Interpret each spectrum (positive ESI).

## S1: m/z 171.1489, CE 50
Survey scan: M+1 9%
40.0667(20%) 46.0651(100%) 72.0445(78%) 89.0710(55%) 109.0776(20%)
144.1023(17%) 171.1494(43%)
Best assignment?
Likely 3-Cyclohexyl-1,1-dimethylurea, CN(C)C(=O)NC1CCCCC1 (C9H18N2O, [M+H]+). Class: Organic carbonic acids and derivatives. Estimated probability 0.88. Observed at 605 s.
Chance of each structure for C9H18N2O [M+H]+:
- 3-Cyclohexyl-1,1-dimethylurea, CN(C)C(=O)NC1CCCCC1 (0.88)
- not listed (0.12)
Fragment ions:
- m/z 171.1494 C9H19N2O+ (precursor)
- m/z 89.0710 C3H9N2O+ loss of C6H10
- m/z 72.0445 C3H6NO+ loss of C6H13N
- m/z 46.0651 C2H8N+

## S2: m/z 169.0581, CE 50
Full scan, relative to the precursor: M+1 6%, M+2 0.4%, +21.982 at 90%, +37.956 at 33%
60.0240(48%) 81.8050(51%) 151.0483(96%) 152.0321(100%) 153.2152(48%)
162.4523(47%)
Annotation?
Likely Glutamine, NC(=O)CCC(N)C(=O)O (C5H10N2O3, [M+Na]+). Class: Carboxylic acids and derivatives. A better scan would help confirm this. Estimated probability 0.74. Observed at 605 s.
Chance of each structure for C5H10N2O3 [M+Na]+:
- Glutamine, NC(=O)CCC(N)C(=O)O (0.74)
- not listed (0.26)
Fragment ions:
- m/z 152.0321 C5H7NNaO3+ loss of NH3
- m/z 151.0483 C5H8N2NaO2+ loss of H2O

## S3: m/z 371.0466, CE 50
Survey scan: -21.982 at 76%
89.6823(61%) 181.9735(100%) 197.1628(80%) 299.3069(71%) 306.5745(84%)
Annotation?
Reads as inorganic or metal-containing ion. A better scan would help confirm this. Estimated probability 0.78. Observed at 604 s.

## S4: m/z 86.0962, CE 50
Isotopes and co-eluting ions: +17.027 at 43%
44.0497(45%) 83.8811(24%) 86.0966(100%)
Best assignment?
Likely formula C5H11N ([M+H]+, ion C5H12N+). A better scan would help confirm this. Estimated probability 0.82. Observed at 604 s.
Chance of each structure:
- Piperidine, C1CCNCC1 as [M+H]+ (0.28)
- 4-aminopentan-2-ol, CC(N)CC(C)O as [M+H-H2O]+ (0.05)
- 3-methylbutan-1-imine, CC(C)CC=N as [M+H]+ (0.03)
- not listed (0.64)
Fragment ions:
- m/z 86.0966 C5H12N+ (precursor)
- m/z 44.0497 C2H6N+ loss of C3H6

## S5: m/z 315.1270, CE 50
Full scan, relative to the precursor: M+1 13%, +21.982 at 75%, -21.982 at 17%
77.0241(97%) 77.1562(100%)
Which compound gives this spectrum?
Composition C10H20N4NaO6+; not identified further. Another ion of the same compound would help confirm this. Some main peaks are unassigned, so the spectrum may be mixed. Observed at 604 s.

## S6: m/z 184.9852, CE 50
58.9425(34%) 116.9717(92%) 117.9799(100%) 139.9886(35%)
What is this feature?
Reads as inorganic or metal-containing ion. Estimated probability 0.65. The spectrum may be mixed. Observed at 604 s.

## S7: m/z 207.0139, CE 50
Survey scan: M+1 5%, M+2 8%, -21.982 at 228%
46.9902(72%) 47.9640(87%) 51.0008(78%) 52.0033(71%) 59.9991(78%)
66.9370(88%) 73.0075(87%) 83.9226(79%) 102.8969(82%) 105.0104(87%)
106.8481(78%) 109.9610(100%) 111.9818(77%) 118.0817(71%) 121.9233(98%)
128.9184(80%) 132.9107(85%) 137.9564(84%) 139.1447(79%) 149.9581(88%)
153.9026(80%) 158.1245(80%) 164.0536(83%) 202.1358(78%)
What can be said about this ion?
Tentative composition C5H9KN2NaO3+. Another ion of the same compound would help confirm this. Some main peaks are unassigned, so the spectrum may be mixed. Observed at 605 s.

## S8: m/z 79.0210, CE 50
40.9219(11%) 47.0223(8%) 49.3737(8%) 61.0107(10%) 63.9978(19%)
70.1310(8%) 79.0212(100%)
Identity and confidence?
Tentatively Dimethyl sulfoxide, C[S+](C)[O-] or a related isomer (C2H6OS, [M+H]+). Observed at 604 s.

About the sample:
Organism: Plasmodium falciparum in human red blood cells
Acquired on: Thermo Orbitrap Exploris 240
Health: infected
Time: 12 h
Strain: PfD7-GFP
Material: red blood cells
Treatment: vehicle (DMSO)
Run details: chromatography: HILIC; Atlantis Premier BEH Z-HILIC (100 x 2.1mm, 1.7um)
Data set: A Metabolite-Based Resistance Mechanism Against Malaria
